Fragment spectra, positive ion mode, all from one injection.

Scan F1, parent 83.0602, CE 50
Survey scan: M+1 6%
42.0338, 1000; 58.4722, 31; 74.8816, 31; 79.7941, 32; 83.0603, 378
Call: Composition C4H7N2+; not identified further. This scan alone may not settle the call. Observed at 496 s.
Assigned peaks: 42.0338 C2H4N+ (C2H3N lost); 83.0603 C4H7N2+ precursor

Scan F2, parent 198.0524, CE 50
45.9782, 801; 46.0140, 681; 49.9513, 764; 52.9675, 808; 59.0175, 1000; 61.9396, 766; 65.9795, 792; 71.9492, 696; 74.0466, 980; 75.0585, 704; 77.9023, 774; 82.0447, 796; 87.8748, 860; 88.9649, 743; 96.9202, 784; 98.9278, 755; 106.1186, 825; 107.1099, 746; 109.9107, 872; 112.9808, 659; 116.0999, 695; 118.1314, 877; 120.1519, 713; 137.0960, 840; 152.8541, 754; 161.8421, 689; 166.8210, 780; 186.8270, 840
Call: Composition C7H13KNO3+; not identified further. Another ion of the same compound would help confirm this. Much of the strong signal is not assigned to this ion. The spectrum may be mixed. Observed at 496 s.

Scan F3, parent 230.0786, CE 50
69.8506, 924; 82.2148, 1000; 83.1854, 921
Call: Composition C8H17KNO4+; not identified further. Another ion of the same compound would help confirm this. Much of the strong signal is not assigned to this ion. Observed at 496 s.

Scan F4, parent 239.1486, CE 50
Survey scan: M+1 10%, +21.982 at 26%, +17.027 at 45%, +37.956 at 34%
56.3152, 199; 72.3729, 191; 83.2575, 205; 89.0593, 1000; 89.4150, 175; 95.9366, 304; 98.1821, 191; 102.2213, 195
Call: Composition C10H23O6+; not identified further. This scan alone may not settle the call. Much of the strong signal is not assigned to this ion. Observed at 496 s.

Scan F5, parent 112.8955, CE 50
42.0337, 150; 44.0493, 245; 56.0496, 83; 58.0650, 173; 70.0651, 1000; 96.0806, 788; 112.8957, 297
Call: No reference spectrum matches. No formula scored well. The spectrum may be mixed. Observed at 497 s.

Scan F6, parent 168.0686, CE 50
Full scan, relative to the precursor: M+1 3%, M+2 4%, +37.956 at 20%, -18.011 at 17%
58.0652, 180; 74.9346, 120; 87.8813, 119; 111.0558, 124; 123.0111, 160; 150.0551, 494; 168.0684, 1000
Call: Tentative composition C5H14NO3S+. This scan alone may not settle the call. Observed at 497 s.

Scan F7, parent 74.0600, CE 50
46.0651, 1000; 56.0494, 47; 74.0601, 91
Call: [M+H]+ of C3H7NO; best candidate, uncertain: Dimethylformamide, CN(C)C=O. The spectrum may be mixed. Observed at 497 s.
Ranked candidates for C3H7NO [M+H]+: Dimethylformamide, CN(C)C=O 0.53; N-Methylacetamide, CNC(C)=O 0.13; Aminoacetone, CC(=O)CN 0.04; Propanamide, CCC(N)=O 0.03; something else 0.27
Assigned peaks: 46.0651 C2H8N+ (CO lost); 56.0494 C3H6N+ (H2O lost); 74.0601 C3H8NO+ precursor

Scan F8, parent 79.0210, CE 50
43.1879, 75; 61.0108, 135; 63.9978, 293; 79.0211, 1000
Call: Best structure, with high confidence: Dimethyl sulfoxide, C[S+](C)[O-] (C2H6OS, [M+H]+). Observed at 497 s.
Ranked candidates for C2H6OS [M+H]+: Dimethyl sulfoxide, C[S+](C)[O-] 0.90; something else 0.10
Assigned peaks: 61.0108 C2H5S+ (H2O lost); 79.0211 C2H7OS+ precursor

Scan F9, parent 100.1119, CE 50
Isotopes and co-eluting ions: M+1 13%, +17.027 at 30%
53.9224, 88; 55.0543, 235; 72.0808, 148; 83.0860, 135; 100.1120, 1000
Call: C6H14N+; most likely C6H13N as [M+H]+. No structure assigned. Observed at 498 s.
Ranked candidates for C6H13N [M+H]+: Cyclohexylamine, NC1CCCCC1 0.21; 2-ethyl-3-methylcyclopropan-1-amine, CCC1C(C)C1N 0.12; 2,3-dimethylbut-3-en-1-amine, C=C(C)C(C)CN 0.04; something else 0.63
Assigned peaks: 55.0543 C4H7+ (C2H7N lost); 72.0808 C4H10N+ (C2H4 lost); 83.0860 C6H11+ (NH3 lost); 100.1120 C6H14N+ precursor

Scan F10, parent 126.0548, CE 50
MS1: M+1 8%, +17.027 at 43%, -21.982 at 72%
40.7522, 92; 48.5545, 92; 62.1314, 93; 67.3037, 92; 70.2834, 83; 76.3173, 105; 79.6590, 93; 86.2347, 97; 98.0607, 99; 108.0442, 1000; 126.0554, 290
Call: Composition C6H8NO2+; not identified further. Observed at 498 s.
Assigned peaks: 98.0607 C5H8NO+ (CO lost); 108.0442 C6H6NO+ (H2O lost); 126.0554 C6H8NO2+ precursor

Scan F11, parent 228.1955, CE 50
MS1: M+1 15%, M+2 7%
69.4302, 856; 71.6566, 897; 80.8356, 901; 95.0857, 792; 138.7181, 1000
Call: Composition C13H26NO2+; not identified further. This scan alone may not settle the call. Much of the strong signal is not assigned to this ion. Observed at 498 s.

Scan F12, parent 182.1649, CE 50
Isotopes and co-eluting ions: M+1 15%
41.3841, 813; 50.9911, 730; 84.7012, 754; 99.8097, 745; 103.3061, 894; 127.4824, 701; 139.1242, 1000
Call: Composition C10H20N3+; not identified further. This scan alone may not settle the call. Much of the strong signal is not assigned to this ion. Observed at 498 s.

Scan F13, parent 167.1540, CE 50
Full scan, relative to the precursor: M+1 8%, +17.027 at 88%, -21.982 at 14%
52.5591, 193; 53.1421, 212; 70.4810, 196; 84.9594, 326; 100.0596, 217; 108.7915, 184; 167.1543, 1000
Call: Tentative composition C10H19N2+. Another ion of the same compound would help confirm this. Much of the strong signal is not assigned to this ion. Observed at 499 s.

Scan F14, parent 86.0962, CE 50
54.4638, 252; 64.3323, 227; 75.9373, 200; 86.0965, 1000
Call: Composition C5H12N+; not identified further. This scan alone may not settle the call. Observed at 499 s.

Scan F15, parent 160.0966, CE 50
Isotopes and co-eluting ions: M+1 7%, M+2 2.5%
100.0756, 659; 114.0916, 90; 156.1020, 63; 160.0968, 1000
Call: C7H14NO3+; most likely C7H13NO3 as [M+H]+. No structure assigned. Observed at 499 s.
Ranked candidates for C7H13NO3 [M+H]+: C2:0 N-Acyl 5-aminovaleric acid, CC(=O)NCCCCC(=O)O 0.30; something else 0.70
Assigned peaks: 100.0756 C5H10NO+ (C2H4O2 lost); 114.0916 C6H12NO+ (CH2O2 lost); 160.0968 C7H14NO3+ precursor

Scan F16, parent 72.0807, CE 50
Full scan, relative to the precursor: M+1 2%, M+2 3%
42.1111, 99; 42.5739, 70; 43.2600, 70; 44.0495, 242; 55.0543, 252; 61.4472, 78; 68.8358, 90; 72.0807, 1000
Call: C4H10N+; most likely C4H9N as [M+H]+. No structure assigned. Observed at 499 s.
Ranked candidates for C4H9N [M+H]+: Pyrrolidine, C1CCNC1 0.18; butan-1-imine, CCCC=N 0.03; something else 0.79
Assigned peaks: 44.0495 C2H6N+ (C2H4 lost); 55.0543 C4H7+ (NH3 lost); 72.0807 C4H10N+ precursor

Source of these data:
Organism: Homo sapiens (uninfected)
MS platform: Thermo Orbitrap Exploris 240
Sample metadata: treatment: vehicle (DMSO); time: 12 h; material: red blood cells; health: uninfected; chromatography: HILIC; Atlantis Premier BEH Z-HILIC (100 x 2.1mm, 1.7um)
Data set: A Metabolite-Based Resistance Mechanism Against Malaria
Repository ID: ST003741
